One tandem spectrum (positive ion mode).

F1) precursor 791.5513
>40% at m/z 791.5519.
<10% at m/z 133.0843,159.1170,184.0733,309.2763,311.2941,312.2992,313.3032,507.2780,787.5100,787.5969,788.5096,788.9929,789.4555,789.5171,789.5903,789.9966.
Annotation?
Best ion formula, uncertain: C41H80N2O10P+. A better scan would help confirm this. RT 470 s.
